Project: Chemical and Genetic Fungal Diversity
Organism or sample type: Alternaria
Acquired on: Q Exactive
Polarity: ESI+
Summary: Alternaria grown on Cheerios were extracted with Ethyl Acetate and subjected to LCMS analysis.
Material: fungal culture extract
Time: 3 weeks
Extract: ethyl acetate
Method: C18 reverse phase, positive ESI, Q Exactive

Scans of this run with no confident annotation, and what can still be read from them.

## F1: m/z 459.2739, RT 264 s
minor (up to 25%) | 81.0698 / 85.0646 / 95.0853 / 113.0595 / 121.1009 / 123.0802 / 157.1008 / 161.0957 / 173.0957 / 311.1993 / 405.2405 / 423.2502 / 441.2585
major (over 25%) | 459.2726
The ion is C27H39O6+. Confidence 1.00.
Peaks: 81.0698 C6H9+ | 85.0646 C5H9O+ | 95.0853 C7H11+ | 113.0595 C6H9O2+ | 123.0802 C8H11O+ | 157.1008 C12H13+ | 161.0957 C11H13O+ | 173.0957 C12H13O+ | 311.1993 C21H27O2+ | 405.2405 C27H33O3+ loss of 3 H2O | 459.2726 C27H39O6+ precursor

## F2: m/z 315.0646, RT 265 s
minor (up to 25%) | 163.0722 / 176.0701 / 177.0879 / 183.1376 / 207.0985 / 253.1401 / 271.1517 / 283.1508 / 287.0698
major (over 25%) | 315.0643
Best ion formula, uncertain: C20H11O4+. This ion alone may not settle the call.

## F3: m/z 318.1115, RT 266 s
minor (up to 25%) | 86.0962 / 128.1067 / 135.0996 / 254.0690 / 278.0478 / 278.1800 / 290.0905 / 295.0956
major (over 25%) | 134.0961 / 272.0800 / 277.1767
Low-mass fragments fit 134.0961 C9H12N+, 128.1067 C7H14NO+, 86.0962 C5H12N+.

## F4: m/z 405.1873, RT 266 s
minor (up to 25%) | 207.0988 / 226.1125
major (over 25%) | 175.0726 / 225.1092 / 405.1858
Likely formula C20H30O7 ([M+Na]+, ion C20H30NaO7+). Confidence 0.85.
Peaks: 175.0726 C9H12NaO2+ | 207.0988 C10H16NaO3+ | 225.1092 C10H18NaO4+ | 405.1858 C20H30NaO7+ precursor

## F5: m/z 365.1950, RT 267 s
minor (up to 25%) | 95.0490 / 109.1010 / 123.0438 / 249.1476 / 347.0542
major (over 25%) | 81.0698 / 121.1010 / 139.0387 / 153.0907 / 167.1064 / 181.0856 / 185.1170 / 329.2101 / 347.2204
Likely formula C20H28O6 ([M+H]+, ion C20H29O6+). Confidence 0.77.
Peaks: 81.0698 C6H9+ | 95.0490 C6H7O+ | 109.1010 C8H13+ | 123.0438 C7H7O2+ | 139.0387 C7H7O3+ | 153.0907 C9H13O2+ | 167.1064 C10H15O2+ | 181.0856 C10H13O3+ | 185.1170 C10H17O3+ | 249.1476 C15H21O3+

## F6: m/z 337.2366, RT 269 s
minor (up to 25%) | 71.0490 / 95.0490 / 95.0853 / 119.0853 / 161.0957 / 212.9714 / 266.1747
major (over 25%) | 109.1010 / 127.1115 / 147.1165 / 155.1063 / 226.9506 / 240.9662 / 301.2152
The ion is C20H33O4+. Confidence 1.00.
Peaks: 71.0490 C4H7O+ | 95.0490 C6H7O+ | 95.0853 C7H11+ | 109.1010 C8H13+ | 119.0853 C9H11+ | 127.1115 C8H15O+ | 147.1165 C11H15+ | 155.1063 C9H15O2+ | 161.0957 C11H13O+ | 301.2152 C20H29O2+ loss of 2 H2O

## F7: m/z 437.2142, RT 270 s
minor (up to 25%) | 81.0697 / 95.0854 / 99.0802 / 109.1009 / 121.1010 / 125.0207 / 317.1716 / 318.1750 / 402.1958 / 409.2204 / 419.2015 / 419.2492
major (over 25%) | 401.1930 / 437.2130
[M+Na]+ of C22H30N4O4; probably Tentoxin, CC(C)CC1NC(=O)C(C)N(C)C(=O)CNC(=O)C(=Cc2ccccc2)N(C)C1=O or a near isomer. Likely class: Carboxylic acids and derivatives. This ion alone may not settle the call. Confidence 0.73.
Peaks: 81.0697 C6H9+ | 95.0854 C7H11+ | 99.0802 C6H11O+ | 109.1009 C8H13+ | 125.0207 C4H6NaO3+ | 317.1716 C17H26NaO4+ | 409.2204 C21H30N4NaO3+ loss of CO | 437.2130 C22H30N4NaO4+ precursor

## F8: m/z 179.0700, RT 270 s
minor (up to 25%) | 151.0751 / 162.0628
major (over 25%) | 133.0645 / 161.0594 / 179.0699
[M+H]+ of C10H10O3; best candidate, uncertain: 4-Methoxycinnamic acid, COc1ccc(C=CC(=O)O)cc1. Likely class: Cinnamic acids and derivatives. Confidence 0.68.
Chance of each structure for C10H10O3 [M+H]+: 4-Methoxycinnamic acid, COc1ccc(C=CC(=O)O)cc1 (0.68) | none of these (0.32)
Peaks: 133.0645 C9H9O+ loss of CH2O2 | 151.0751 C9H11O2+ loss of CO | 161.0594 C10H9O2+ loss of H2O | 179.0699 C10H11O3+ precursor

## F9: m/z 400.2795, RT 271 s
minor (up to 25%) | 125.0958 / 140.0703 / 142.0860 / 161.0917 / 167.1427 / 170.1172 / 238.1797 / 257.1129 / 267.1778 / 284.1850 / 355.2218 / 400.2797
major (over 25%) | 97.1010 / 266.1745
Mass differences fit C2H7N to 355.2218. Ranked ion formulas (unconfirmed): C20H38N3O5+ (score 0.63, explains 97%). The first would be C20H37N3O5 as [M+H]+. Under C20H38N3O5+: peaks explained: 355.2218 C18H31N2O5+, 284.1850 C15H26NO4+, 266.1745 C15H24NO3+, 257.1129 C11H17N2O5+, 238.1797 C14H24NO2+, 170.1172 C9H16NO2+, 167.1427 C11H19O+, 161.0917 C6H13N2O3+, 142.0860 C7H12NO2+, 140.0703 C7H10NO2+, 125.0958 C8H13O+, 97.1010 C7H13+.

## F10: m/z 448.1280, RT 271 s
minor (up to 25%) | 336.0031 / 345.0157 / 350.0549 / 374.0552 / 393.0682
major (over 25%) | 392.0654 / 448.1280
Reads as metal adduct ion. Confidence 0.50.

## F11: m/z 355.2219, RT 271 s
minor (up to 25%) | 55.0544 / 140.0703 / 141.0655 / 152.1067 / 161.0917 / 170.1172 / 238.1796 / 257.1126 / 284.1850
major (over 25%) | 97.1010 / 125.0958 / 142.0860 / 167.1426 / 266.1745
Likely formula C18H30N2O5 ([M+H]+, ion C18H31N2O5+). Confidence 0.71.
Chance of each structure for C18H30N2O5 [M+H]+: CCC(C)C1OC(=O)C(C)NC(=O)CN(C)C(=O)C(C)(C)C(=O)C1C (0.20) | none of these (0.80)
Peaks: 55.0544 C4H7+ | 97.1010 C7H13+ | 125.0958 C8H13O+ | 140.0703 C7H10NO2+ | 141.0655 C6H9N2O2+ | 142.0860 C7H12NO2+ | 152.1067 C9H14NO+ | 161.0917 C6H13N2O3+ | 167.1426 C11H19O+ | 170.1172 C9H16NO2+ | 238.1796 C14H24NO2+ | 257.1126 C11H17N2O5+ loss of C7H14 | 266.1745 C15H24NO3+ loss of C3H7NO2 | 284.1850 C15H26NO4+ loss of C3H5NO

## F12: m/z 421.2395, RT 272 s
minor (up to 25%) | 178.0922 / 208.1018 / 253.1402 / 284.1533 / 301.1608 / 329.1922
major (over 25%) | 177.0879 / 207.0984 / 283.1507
Likely COCOCN(COC)c1nc(N(COC)COC)nc(N(COC)COC)n1 (C16H32N6O7, [M+H]+). Likely class: Organonitrogen compounds. Confidence 0.76.
Chance of each structure for C16H32N6O7 [M+H]+: COCOCN(COC)c1nc(N(COC)COC)nc(N(COC)COC)n1 (0.76) | none of these (0.24)
Peaks: 177.0879 C7H9N6+ | 207.0984 C8H11N6O+ | 301.1608 C11H21N6O4+ | 329.1922 C13H25N6O4+ loss of C3H8O3

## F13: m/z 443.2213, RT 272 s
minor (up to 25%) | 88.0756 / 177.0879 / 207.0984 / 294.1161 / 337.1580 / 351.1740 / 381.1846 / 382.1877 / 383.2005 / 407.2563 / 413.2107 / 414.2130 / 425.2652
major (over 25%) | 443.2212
[M+Na]+ of C16H32N6O7; a weak lead is COCOCN(COC)c1nc(N(COC)COC)nc(N(COC)COC)n1 or something close to it. Confidence 0.52.
Chance of each structure for C16H32N6O7 [M+Na]+: COCOCN(COC)c1nc(N(COC)COC)nc(N(COC)COC)n1 (0.20) | COCN(COC)c1nc(N(COC)COC)nc(N(COC)COCCO)n1 (in silico) (0.04) | none of these (0.76)
Peaks: 88.0756 C4H10NO+ | 294.1161 C10H17N5NaO4+ | 337.1580 C12H22N6NaO4+ | 351.1740 C13H24N6NaO4+ loss of C3H8O3 | 381.1846 C14H26N6NaO5+ loss of C2H6O2 | 383.2005 C14H28N6NaO5+ loss of C2H4O2 | 413.2107 C15H30N6NaO6+ loss of CH2O | 443.2212 C16H32N6NaO7+ precursor

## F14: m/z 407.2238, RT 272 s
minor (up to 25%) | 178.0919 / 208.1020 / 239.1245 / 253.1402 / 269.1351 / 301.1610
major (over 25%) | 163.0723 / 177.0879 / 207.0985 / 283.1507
Likely formula C15H30N6O7 ([M+H]+, ion C15H31N6O7+). Confidence 0.75.
Chance of each structure for C15H30N6O7 [M+H]+: COCOCN(COC)c1nc(N(CO)COC)nc(N(COC)COC)n1 (0.49) | none of these (0.51)
Peaks: 163.0723 C6H7N6+ | 177.0879 C7H9N6+ | 207.0985 C8H11N6O+ | 301.1610 C11H21N6O4+

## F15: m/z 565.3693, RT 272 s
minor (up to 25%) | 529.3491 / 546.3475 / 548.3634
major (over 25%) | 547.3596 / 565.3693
Likely formula C30H54O8 ([M+Na]+, ion C30H54NaO8+). Likely class: Prenol lipids. Confidence 0.86.
Peaks: 547.3596 C30H52NaO7+ loss of H2O | 565.3693 C30H54NaO8+ precursor

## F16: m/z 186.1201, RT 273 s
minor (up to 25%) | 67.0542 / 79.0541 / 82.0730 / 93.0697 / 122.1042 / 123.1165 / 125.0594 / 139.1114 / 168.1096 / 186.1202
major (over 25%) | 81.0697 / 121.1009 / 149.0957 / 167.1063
Likely formula C10H16O3 ([M+H]+, ion C10H17O3+). The selected precursor is its M+1 isotope peak. Confidence 0.88.

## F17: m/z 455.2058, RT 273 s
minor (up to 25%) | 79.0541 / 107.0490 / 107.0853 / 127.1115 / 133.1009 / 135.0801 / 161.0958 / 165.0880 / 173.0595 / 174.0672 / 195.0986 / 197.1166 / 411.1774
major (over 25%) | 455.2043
Likely formula C26H30O7 ([M+H]+, ion C26H31O7+). A better scan would help confirm this. Confidence 0.71.
Peaks: 79.0541 C6H7+ | 107.0490 C7H7O+ | 107.0853 C8H11+ | 127.1115 C8H15O+ | 133.1009 C10H13+ | 135.0801 C9H11O+ | 161.0958 C11H13O+ | 173.0595 C11H9O2+ | 174.0672 C11H10O2+• | 197.1166 C11H17O3+ | 455.2043 C26H31O7+ precursor

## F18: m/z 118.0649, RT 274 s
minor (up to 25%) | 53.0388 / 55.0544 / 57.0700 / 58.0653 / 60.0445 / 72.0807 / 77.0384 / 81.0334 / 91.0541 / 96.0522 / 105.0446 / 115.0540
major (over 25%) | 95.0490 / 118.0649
Best ion formula, uncertain: C8H8N+.

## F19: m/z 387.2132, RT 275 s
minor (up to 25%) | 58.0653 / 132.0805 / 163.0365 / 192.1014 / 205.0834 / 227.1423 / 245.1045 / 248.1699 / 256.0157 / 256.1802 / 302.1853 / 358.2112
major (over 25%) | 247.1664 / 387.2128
Likely formula C21H32O5 ([M+Na]+, ion C21H32NaO5+). Confidence 0.72.
Chance of each structure for C21H32O5 [M+Na]+: Talarolutin B, CC1CC(=O)C2=C(O1)OC1(C)CCC3C(C)(C)C(O)CC(O)C3(C)C1C2 (0.14) | Tricycloalternarene 6a, CC(CCC(O)C(C)(C)O)C1=CCC2(C)OC3=C(CC12)C(=O)CCC3O (0.03) | Tricycloalternarene 6b, CC(CCC(O)C(C)(C)O)C1=CCC2(C)OC3=C(CC12)C(=O)C(O)CC3 (0.03) | none of these (0.80)
Peaks: 163.0365 C7H8NaO3+ | 205.0834 C10H14NaO3+ | 227.1423 C16H19O+ | 247.1664 C14H24NaO2+ | 358.2112 C20H31NaO4+• | 387.2128 C21H32NaO5+ precursor

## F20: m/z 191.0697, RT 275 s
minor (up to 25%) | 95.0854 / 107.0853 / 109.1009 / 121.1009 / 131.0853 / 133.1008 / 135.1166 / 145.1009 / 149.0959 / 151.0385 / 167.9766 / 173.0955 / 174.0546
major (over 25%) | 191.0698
Best ion formula, uncertain: C11H11O3+. Possibly formed in the source.

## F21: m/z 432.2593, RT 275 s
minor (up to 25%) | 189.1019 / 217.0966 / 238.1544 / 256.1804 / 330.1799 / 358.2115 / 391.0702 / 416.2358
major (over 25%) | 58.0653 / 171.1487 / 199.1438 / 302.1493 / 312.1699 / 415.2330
[M+NH4]+ of C22H30N4O4; a weak lead is Tentoxin, CC(C)CC1NC(=O)C(C)N(C)C(=O)CNC(=O)C(=Cc2ccccc2)N(C)C1=O or something close to it. Likely class: Carboxylic acids and derivatives. Confidence 0.66.
Chance of each structure for C22H30N4O4 [M+NH4]+: Tentoxin, CC(C)CC1NC(=O)C(C)N(C)C(=O)CNC(=O)C(=Cc2ccccc2)N(C)C1=O (0.66) | none of these (0.34)
Peaks: 58.0653 C3H8N+ | 171.1487 C9H19N2O+ | 189.1019 C11H13N2O+ | 199.1438 C10H19N2O2+ | 217.0966 C12H13N2O2+ | 238.1544 C12H20N3O2+ | 256.1804 C16H22N3+ | 302.1493 C16H20N3O3+ | 312.1699 C18H22N3O2+ | 330.1799 C18H24N3O3+ | 358.2115 C20H28N3O3+ loss of C2H6N2O | 415.2330 C22H31N4O4+ loss of NH3

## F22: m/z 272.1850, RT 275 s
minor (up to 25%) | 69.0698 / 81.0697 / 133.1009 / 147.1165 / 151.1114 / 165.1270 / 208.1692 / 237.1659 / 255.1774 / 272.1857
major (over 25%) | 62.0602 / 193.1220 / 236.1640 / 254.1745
Tentatively the lipid NAE 12:2;O2 (C14H25NO4, [M+H]+). Confidence 0.52.
Peaks: 62.0602 C2H8NO+ | 69.0698 C5H9+ | 81.0697 C6H9+ | 133.1009 C10H13+ | 147.1165 C11H15+ | 151.1114 C10H15O+ | 165.1270 C11H17O+ | 193.1220 C12H17O2+ loss of C2H9NO2 | 208.1692 C13H22NO+ loss of CH2O2 + H2O | 236.1640 C14H22NO2+ loss of 2 H2O | 254.1745 C14H24NO3+ loss of H2O | 272.1857 C14H26NO4+ precursor

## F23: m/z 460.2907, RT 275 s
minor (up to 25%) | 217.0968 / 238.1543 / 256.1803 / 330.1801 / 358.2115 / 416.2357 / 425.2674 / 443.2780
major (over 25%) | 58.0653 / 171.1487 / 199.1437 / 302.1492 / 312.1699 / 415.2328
Mass differences fit C2H7N to 415.2328. Low-mass fragments fit 171.1487 C9H19N2O+, 58.0653 C3H8N+. Ranked ion formulas (unconfirmed): C24H38N5O4+ (score 0.23, explains 85%).

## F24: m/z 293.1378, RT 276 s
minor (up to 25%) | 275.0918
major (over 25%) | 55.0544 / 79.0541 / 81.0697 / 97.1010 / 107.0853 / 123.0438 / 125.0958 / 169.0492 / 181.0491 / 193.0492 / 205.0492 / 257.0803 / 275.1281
[M+H]+ of C16H20O5; probably curvularin, CC1CCCCCC(=O)c2c(O)cc(O)cc2CC(=O)O1 or a near isomer. Confidence 0.78.
Chance of each structure for C16H20O5 [M+H]+: curvularin, CC1CCCCCC(=O)c2c(O)cc(O)cc2CC(=O)O1 (0.48) | CC1CCCCCC(=O)c2c(CC(=O)O)cc(O)cc2O1 (0.03) | none of these (0.49)
Peaks: 55.0544 C4H7+ | 79.0541 C6H7+ | 81.0697 C6H9+ | 97.1010 C7H13+ | 107.0853 C8H11+ | 123.0438 C7H7O2+ | 125.0958 C8H13O+ | 169.0492 C8H9O4+ | 181.0491 C9H9O4+ | 193.0492 C10H9O4+ | 205.0492 C11H9O4+ loss of C5H12O | 275.1281 C16H19O4+ loss of H2O

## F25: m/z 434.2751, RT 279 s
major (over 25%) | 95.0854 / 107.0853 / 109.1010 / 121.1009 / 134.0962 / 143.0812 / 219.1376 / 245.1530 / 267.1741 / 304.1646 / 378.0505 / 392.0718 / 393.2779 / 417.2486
Likely formula C22H32N4O4 ([M+NH4]+, ion C22H36N5O4+). Likely class: Carboxylic acids and derivatives. A better scan would help confirm this. Confidence 0.90.
Peaks: 95.0854 C7H11+ | 107.0853 C8H11+ | 109.1010 C8H13+ | 134.0962 C9H12N+ | 143.0812 C6H11N2O2+ | 219.1376 C14H19O2+ | 245.1530 C16H21O2+ | 267.1741 C19H23O+ | 304.1646 C16H22N3O3+ | 417.2486 C22H33N4O4+ loss of NH3

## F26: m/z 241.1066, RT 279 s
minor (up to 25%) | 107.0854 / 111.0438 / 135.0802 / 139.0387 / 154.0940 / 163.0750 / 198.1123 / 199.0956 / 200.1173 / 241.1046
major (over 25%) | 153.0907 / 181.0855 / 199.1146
Likely formula C12H16O5 ([M+H]+, ion C12H17O5+). Confidence 0.90.
Peaks: 107.0854 C8H11+ | 111.0438 C6H7O2+ | 135.0802 C9H11O+ | 139.0387 C7H7O3+ | 153.0907 C9H13O2+ loss of C3H4O3 | 163.0750 C10H11O2+ loss of C2H6O3 | 181.0855 C10H13O3+ loss of C2H4O2 | 199.0956 C10H15O4+ loss of C2H2O | 241.1046 C12H17O5+ precursor

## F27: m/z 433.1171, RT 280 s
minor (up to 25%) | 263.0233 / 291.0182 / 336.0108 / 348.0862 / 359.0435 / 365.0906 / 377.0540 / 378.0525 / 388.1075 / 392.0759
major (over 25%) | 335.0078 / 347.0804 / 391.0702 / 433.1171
Mass differences fit C3H6 to 391.0702, C4H8 to 377.0540. Ranked ion formulas (unconfirmed): C27H17N2O4+ (score 0.79, explains 72%). The first would be C27H16N2O4 as [M+H]+.

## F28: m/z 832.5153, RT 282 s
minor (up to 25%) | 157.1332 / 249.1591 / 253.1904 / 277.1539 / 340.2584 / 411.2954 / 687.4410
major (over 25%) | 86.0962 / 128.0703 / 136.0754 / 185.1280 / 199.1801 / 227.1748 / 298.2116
Best ion formula, uncertain: C42H70N7O10+. Confidence 0.56.
Peaks: 86.0962 C5H12N+ | 128.0703 C6H10NO2+ | 136.0754 C8H10NO+ | 157.1332 C8H17N2O+ | 185.1280 C9H17N2O2+ | 199.1801 C11H23N2O+ | 227.1748 C12H23N2O2+ | 249.1591 C14H21N2O2+ | 253.1904 C14H25N2O2+ | 277.1539 C15H21N2O3+ | 298.2116 C15H28N3O3+ | 340.2584 C18H34N3O3+ | 687.4410 C36H59N6O7+

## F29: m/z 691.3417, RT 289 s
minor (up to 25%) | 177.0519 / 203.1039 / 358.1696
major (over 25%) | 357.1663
Ranked ion formulas (unconfirmed): C38H52NaO10+ (score 0.13, explains 95%).
